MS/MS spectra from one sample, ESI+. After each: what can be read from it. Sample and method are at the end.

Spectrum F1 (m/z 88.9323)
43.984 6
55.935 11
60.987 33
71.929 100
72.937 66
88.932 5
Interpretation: Likely inorganic or metal-containing ion. (p = 0.80).

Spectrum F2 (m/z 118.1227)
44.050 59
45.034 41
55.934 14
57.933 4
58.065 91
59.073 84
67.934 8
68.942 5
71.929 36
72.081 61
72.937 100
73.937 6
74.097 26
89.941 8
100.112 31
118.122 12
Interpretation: Mass differences fit H2O to 100.112, C2H6O to 72.081. The ion is C6H16NO+. Class: Organonitrogen compounds. (p = 1.00).

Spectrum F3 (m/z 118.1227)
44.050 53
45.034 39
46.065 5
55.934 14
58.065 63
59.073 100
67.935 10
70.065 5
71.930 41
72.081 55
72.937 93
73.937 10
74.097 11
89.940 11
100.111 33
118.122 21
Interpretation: Mass differences fit H2O to 100.111, C2H6O to 72.081. [M+H]+ of C6H15NO, probably N,N-Diethylethanolamine, CCN(CC)CCO. Class: Organonitrogen compounds. (p = 0.84).
Possible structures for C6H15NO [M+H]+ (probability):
N,N-Diethylethanolamine, CCN(CC)CCO: 84%
other: 16%

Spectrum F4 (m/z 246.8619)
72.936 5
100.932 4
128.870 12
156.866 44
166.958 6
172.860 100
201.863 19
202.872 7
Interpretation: Likely inorganic or metal-containing ion. (p = 0.80).

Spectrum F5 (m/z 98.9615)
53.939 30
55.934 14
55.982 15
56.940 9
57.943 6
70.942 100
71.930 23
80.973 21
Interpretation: Likely inorganic or metal-containing ion. (p = 0.80).

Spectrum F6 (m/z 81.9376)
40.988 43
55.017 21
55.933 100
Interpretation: Likely inorganic or metal-containing ion. This scan alone may not settle the call. (p = 0.78).

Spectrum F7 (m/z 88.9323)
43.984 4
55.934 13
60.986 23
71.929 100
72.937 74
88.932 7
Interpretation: Likely inorganic or metal-containing ion. (p = 0.80).

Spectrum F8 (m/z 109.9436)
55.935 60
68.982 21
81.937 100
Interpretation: Likely inorganic or metal-containing ion. (p = 0.80).

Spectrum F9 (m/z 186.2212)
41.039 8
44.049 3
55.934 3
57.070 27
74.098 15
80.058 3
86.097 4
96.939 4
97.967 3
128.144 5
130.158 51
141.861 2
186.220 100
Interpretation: Mass differences fit C4H8 to 130.158. Ion formula probably C12H28N+. The call may need more than this one scan. (p = 0.84).

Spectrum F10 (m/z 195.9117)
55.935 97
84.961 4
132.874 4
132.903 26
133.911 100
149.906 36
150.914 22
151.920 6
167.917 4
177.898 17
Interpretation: Likely inorganic or metal-containing ion. (p = 0.80).

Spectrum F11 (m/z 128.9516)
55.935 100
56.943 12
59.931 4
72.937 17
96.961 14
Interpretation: Likely inorganic or metal-containing ion. (p = 0.80).

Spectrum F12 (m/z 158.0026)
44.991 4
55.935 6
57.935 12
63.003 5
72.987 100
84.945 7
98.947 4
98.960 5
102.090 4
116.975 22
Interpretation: Likely inorganic or metal-containing ion. (p = 0.80).

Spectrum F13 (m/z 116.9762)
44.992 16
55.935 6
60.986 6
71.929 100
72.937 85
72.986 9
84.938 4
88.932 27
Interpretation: Likely inorganic or metal-containing ion. (p = 0.80).

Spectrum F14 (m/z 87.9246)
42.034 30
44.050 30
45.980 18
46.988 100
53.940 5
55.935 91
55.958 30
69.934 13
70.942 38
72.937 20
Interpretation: Likely inorganic or metal-containing ion. (p = 0.80).

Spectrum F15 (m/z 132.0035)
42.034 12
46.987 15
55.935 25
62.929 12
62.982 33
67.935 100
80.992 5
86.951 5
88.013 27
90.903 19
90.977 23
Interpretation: Likely inorganic or metal-containing ion. (p = 0.80).

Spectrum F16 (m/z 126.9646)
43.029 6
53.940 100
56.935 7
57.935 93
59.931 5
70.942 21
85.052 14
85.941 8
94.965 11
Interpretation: Likely inorganic or metal-containing ion. (p = 0.80).

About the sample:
Sample origin: Homo sapiens
Instrument: 6545 Q-TOF LC/MS
Study: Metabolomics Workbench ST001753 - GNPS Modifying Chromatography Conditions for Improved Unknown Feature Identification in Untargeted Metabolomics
Tags: GNPS
